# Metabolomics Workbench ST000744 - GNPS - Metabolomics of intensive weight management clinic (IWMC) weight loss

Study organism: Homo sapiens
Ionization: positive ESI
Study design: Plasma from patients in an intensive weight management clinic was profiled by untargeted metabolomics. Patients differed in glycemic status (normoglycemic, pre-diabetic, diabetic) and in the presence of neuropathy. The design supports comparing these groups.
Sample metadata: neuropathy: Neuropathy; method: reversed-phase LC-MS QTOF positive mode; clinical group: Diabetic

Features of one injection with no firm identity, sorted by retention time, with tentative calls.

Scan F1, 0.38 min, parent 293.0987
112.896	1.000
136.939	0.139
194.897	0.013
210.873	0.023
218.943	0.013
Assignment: Likely inorganic or metal-containing ion.

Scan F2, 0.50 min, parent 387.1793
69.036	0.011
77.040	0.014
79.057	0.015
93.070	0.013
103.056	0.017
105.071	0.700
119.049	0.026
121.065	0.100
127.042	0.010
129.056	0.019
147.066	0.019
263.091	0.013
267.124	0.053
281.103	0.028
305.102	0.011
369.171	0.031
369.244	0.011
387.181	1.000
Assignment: C22H27O6+; most likely C22H26O6 as [M+H]+. No structure assigned.
Peak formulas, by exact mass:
  105.071 C8H9+
  121.065 C8H9O+
  267.124 C14H19O5+
  369.171 C22H25O5+
  387.181 C22H27O6+ precursor
Structure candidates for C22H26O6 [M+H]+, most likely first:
  Cc1ccc(C2OC3COC(c4ccc(C)cc4)OC3C(C(O)CO)O2)cc1: 0.51
  Cc1ccc(C2OCC(C3OC(c4ccc(C)cc4)OC3C(O)CO)O2)cc1: 0.05
  Cc1ccc(C2OCC(C(O)C(O)C3COC(c4ccc(C)cc4)O3)O2)cc1: 0.04
  something else: 0.40

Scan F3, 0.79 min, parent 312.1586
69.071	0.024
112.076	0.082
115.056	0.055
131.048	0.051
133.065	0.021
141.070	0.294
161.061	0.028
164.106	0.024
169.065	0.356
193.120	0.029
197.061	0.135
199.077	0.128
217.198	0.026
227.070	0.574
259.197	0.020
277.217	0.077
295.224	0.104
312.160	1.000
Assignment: Likely Piperettine, O=C(C=CC=CC=Cc1ccc2c(c1)OCO2)N1CCCCC1 (C19H21NO3, [M+H]+). Likely class: Benzodioxoles.
Peak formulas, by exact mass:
  112.076 C6H10NO+
  141.070 C11H9+
  164.106 C10H14NO+
  169.065 C12H9O+
  197.061 C13H9O2+
  227.070 C14H11O3+
  312.160 C19H22NO3+ precursor
Structure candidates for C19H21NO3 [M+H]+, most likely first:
  Piperettine, O=C(C=CC=CC=Cc1ccc2c(c1)OCO2)N1CCCCC1: 0.71
  something else: 0.29

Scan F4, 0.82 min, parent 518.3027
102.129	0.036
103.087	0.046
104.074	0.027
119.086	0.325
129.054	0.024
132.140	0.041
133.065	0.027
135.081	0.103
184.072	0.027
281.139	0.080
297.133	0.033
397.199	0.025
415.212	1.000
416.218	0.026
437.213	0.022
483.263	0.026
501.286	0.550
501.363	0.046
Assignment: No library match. No formula scored well. Small ions: 135.081 C9H11O+, 119.086 C9H11+.

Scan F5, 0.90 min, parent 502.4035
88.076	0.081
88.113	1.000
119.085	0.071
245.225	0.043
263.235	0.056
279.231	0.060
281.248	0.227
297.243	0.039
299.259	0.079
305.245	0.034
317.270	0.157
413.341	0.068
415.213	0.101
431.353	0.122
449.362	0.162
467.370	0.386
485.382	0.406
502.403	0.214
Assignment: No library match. No formula scored well. Small ions: 119.085 C9H11+, 88.113 C5H14N+, 88.076 C4H10NO+.

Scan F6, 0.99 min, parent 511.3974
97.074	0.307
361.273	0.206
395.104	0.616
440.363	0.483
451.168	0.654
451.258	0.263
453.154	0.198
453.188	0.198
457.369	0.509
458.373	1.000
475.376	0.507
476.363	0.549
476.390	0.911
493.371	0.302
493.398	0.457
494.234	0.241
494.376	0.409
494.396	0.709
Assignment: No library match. No formula scored well. Precursor loses 2 H2O to 475.376.

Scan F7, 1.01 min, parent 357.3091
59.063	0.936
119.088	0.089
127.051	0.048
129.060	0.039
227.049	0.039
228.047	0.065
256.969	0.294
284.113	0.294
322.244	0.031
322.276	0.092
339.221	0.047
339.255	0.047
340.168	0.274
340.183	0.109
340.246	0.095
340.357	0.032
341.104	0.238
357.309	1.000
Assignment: Best ion formula, uncertain: C20H41N2O3+. Another ion of the same compound would help confirm this.

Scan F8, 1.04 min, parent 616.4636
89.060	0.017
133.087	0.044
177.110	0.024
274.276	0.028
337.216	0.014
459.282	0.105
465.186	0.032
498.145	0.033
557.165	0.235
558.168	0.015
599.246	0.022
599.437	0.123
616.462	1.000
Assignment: C30H66NO11+; most likely C30H62O11 as [M+NH4]+. No structure assigned.
